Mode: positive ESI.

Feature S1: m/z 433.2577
67.055	343 [C5H7+]
69.070	299 [C5H9+]
79.054	475 [C6H7+]
81.070	640 [C6H9+]
91.054	448 [C7H7+]
93.070	533 [C7H9+]
95.085	346 [C7H11+]
105.070	392 [C8H9+]
107.086	344 [C8H11+]
109.065	302 [C7H9O+]
117.070	328 [C9H9+]
119.085	384 [C9H11+]
129.070	345 [C10H9+]
131.086	401
133.101	288
145.101	300
371.219	669
433.260	999 [C25H37O6+ precursor]
Which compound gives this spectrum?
Best ion formula, uncertain: C25H37O6+. Confidence 0.84. Elutes at 4.7 min.

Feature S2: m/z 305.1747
79.054	484 [C6H7+]
81.070	582 [C6H9+]
91.054	456 [C7H7+]
93.070	577 [C7H9+]
95.085	470 [C7H11+]
105.070	560 [C8H9+]
107.085	442 [C8H11+]
119.085	589 [C9H11+]
121.065	446 [C8H9O+]
131.085	603
135.080	434
145.101	504
147.080	561 [C10H11O+]
149.060	453 [C9H9O2+]
161.096	591 [C11H13O+]
273.184	797
287.165	668 [C18H23O3+ (loss of H2O)]
305.176	999 [C18H25O4+ precursor]
Identity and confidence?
Composition C18H25O4+; not identified further. Confidence 0.98. Elutes at 4.7 min.

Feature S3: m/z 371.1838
67.055	96 [C5H7+]
79.054	141 [C6H7+]
81.070	170 [C6H9+]
91.054	90 [C7H7+]
93.070	133 [C7H9+]
95.085	110 [C7H11+]
105.070	101 [C8H9+]
107.049	115 [C7H7O+]
107.085	99 [C8H11+]
109.065	120 [C7H9O+]
117.070	90 [C9H9+]
119.085	89 [C9H11+]
129.070	92 [C10H9+]
131.085	110
137.046	165
143.085	88 [C11H11+]
353.173	116 [C20H26NaO4+ (loss of H2O)]
371.183	999 [C20H28NaO5+ precursor]
Identity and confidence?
Best ion formula, uncertain: C20H28NaO5+. Confidence 0.64. Elutes at 4.7 min.

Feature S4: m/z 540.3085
60.081	34
86.096	152 [C5H12N+]
104.107	113 [C5H14NO+]
118.086	31
125.000	57
184.073	999
What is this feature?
Best ion formula, uncertain: C26H48NNaO7P+. Confidence 0.63. Elutes at 4.8 min.

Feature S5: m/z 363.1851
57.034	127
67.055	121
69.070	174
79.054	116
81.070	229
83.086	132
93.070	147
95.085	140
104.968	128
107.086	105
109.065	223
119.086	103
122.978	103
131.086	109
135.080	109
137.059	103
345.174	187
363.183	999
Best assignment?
Precursor loses H2O to 345.174. Fragments with one fitting formula: 119.086 C9H11+, 109.065 C7H9O+, 107.086 C8H11+, 95.085 C7H11+, 93.070 C7H9+, 83.086 C6H11+, 81.070 C6H9+, 79.054 C6H7+, 69.070 C5H9+, 67.055 C5H7+, 57.034 C3H5O+. Ranked ion formulas (unconfirmed): C18H27N4O2S+ (91% of fragment height). Elutes at 4.8 min.

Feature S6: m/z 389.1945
67.055	298 [C5H7+]
79.054	275 [C6H7+]
81.070	406 [C6H9+]
91.054	230 [C7H7+]
93.070	295 [C7H9+]
95.086	227 [C7H11+]
105.070	276 [C8H9+]
107.049	263 [C7H7O+]
109.065	308 [C7H9O+]
117.070	240 [C9H9+]
119.086	259 [C9H11+]
121.065	220 [C8H9O+]
131.086	217
133.065	204 [C9H9O+]
133.101	226
327.193	657 [C19H28NaO3+ (loss of CH2O3)]
371.183	291 [C20H28NaO5+ (loss of H2O)]
389.193	999 [C20H30NaO6+ precursor]
Best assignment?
Best ion formula, uncertain: C20H30NaO6+. Another ion of the same compound would help confirm this. Confidence 0.75. Elutes at 4.9 min.

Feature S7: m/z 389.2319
57.034	322 [C3H5O+]
67.055	465 [C5H7+]
79.054	484 [C6H7+]
81.070	604 [C6H9+]
91.054	366 [C7H7+]
93.070	458 [C7H9+]
95.085	362 [C7H11+]
105.070	464 [C8H9+]
107.049	467 [C7H7O+]
107.085	327 [C8H11+]
109.065	484 [C7H9O+]
117.070	338 [C9H9+]
119.086	425 [C9H11+]
131.085	441
133.101	325
327.193	999
371.183	461
389.232	857 [C23H33O5+ precursor]
What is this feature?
Best ion formula, uncertain: C23H33O5+. Confidence 0.53. Elutes at 4.9 min.

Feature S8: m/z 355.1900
67.055	165 [C5H7+]
79.054	163 [C6H7+]
81.070	248 [C6H9+]
91.054	153 [C7H7+]
93.070	196 [C7H9+]
95.086	164 [C7H11+]
98.060	190
105.070	195 [C8H9+]
109.065	187 [C7H9O+]
124.076	393
131.085	167
157.101	182 [C12H13+]
159.117	493 [C12H15+]
185.132	404 [C14H17+]
219.174	163 [C15H23O+]
263.201	200
337.179	312 [C22H25O3+ (loss of H2O)]
355.189	999 [C22H27O4+ precursor]
Best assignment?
Best ion formula, uncertain: C22H27O4+. Confidence 0.85. Elutes at 4.9 min.

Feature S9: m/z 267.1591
55.055	303 [C4H7+]
67.055	480 [C5H7+]
79.054	312 [C6H7+]
81.070	531 [C6H9+]
83.049	417 [C5H7O+]
91.054	311 [C7H7+]
93.070	469 [C7H9+]
95.049	348 [C6H7O+]
95.085	498 [C7H11+]
107.086	401 [C8H11+]
119.086	384 [C9H11+]
123.044	999 [C7H7O2+]
125.096	303 [C8H13O+]
133.101	470
151.112	429 [C10H15O+]
161.132	375 [C12H17+]
249.185	838
253.143	561 [C14H21O4+ (loss of CH2)]
Best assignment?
Composition C15H23O4+; not identified further. This scan alone may not settle the call. Confidence 0.98. Elutes at 4.9 min.
Possible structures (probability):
  0.05 CC1=COC2OC3(C)CCC4C(C)CCC1C24OO3 as [M+H]+
  0.05 Dihydroartemisinin, CC1CCC2C(C)C(O)OC3OC4(C)CCC1C32OO4 as [M+H-H2O]+
  0.90 none of these

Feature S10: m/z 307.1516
67.055	92 [C5H7+]
79.054	82 [C6H7+]
81.070	153 [C6H9+]
93.070	101 [C7H9+]
95.086	79 [C7H11+]
105.070	74 [C8H9+]
107.086	88 [C8H11+]
109.065	119 [C7H9O+]
119.085	88 [C9H11+]
121.065	100 [C8H9O+]
131.085	73
133.101	70
135.080	72
163.075	79 [C10H11O2+]
233.153	104 [C15H21O2+ (loss of H3NaO3)]
275.200	133
289.179	268
307.152	999 [C15H24NaO5+ precursor]
Best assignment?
Likely formula C15H24O5 ([M+Na]+, ion C15H24NaO5+). This scan alone may not settle the call. Confidence 0.87. Elutes at 4.9 min.

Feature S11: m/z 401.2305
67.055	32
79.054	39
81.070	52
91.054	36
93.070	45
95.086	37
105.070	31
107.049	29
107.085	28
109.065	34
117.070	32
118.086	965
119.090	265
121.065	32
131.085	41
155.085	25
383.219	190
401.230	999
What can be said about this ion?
Best ion formula, uncertain: C22H34NaO5+. This scan alone may not settle the call. Much of the strong signal is not assigned to this ion. Elutes at 4.9 min.

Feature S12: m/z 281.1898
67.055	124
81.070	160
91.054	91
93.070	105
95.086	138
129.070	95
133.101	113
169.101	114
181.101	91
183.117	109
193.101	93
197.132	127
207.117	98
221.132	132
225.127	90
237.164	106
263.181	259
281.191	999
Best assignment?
Precursor loses C4H8 to 225.127. Fragments with one fitting formula: 169.101 C13H13+, 129.070 C10H9+, 95.086 C7H11+, 93.070 C7H9+, 91.054 C7H7+, 81.070 C6H9+, 67.055 C5H7+. Commonly read as 91.054 (benzyl or tropylium), though other structures fit. Elutes at 5.0 min.

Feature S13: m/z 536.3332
60.081	39
86.096	142 [C5H12N+]
104.107	314 [C5H14NO+]
118.086	33
125.000	49 [C2H6O4P+]
184.073	999 [C5H15NO4P+]
518.324	46 [C26H49NO7P+ (loss of H2O)]
Best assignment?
A weak lead: LPC 18:2;O, C26H50NO8P, [M+H]+. Confidence 0.95. Elutes at 5.0 min.

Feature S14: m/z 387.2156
67.055	206 [C5H7+]
79.054	207 [C6H7+]
81.070	324 [C6H9+]
91.054	235 [C7H7+]
93.070	216 [C7H9+]
95.085	213 [C7H11+]
105.070	214 [C8H9+]
107.049	170 [C7H7O+]
107.086	173 [C8H11+]
109.065	260 [C7H9O+]
117.070	185 [C9H9+]
119.086	175 [C9H11+]
129.070	168 [C10H9+]
131.086	206
133.065	174 [C9H9O+]
143.086	167 [C11H11+]
157.101	165 [C12H13+]
387.215	999 [C21H32NaO5+ precursor]
Best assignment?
Best ion formula, uncertain: C21H32NaO5+. Another ion of the same compound would help confirm this. Confidence 0.80. Elutes at 5.0 min.

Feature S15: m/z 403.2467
67.055	80 [C5H7+]
79.054	111 [C6H7+]
81.070	103 [C6H9+]
91.054	100 [C7H7+]
93.070	127 [C7H9+]
95.086	95 [C7H11+]
105.070	117 [C8H9+]
107.049	79 [C7H7O+]
109.065	113 [C7H9O+]
117.070	91 [C9H9+]
119.085	82 [C9H11+]
131.086	112
143.086	78 [C11H11+]
147.080	75 [C10H11O+]
161.096	83 [C11H13O+]
341.207	77
385.240	73
403.246	999 [C22H36NaO5+ precursor]
Annotation?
Best ion formula, uncertain: C22H36NaO5+. This scan alone may not settle the call. Confidence 0.51. Elutes at 5.0 min.
Possible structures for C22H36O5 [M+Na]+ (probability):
  0.33 Limaprost, CCCCC(C)CC(O)C=CC1C(O)CC(=O)C1CCCCC=CC(=O)O
  0.04 16,16-dimethyl Prostaglandin E2, CCCCC(C)(C)C(O)C=CC1C(O)CC(=O)C1CC=CCCCC(=O)O
  0.04 C=CC(O)(CC=CC1C(O)CC(=O)C1CCCCCCC(=O)O)CCCC
  0.59 none of these

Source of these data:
Source given for the study: environmental samples
MS platform: Q Exactive
Study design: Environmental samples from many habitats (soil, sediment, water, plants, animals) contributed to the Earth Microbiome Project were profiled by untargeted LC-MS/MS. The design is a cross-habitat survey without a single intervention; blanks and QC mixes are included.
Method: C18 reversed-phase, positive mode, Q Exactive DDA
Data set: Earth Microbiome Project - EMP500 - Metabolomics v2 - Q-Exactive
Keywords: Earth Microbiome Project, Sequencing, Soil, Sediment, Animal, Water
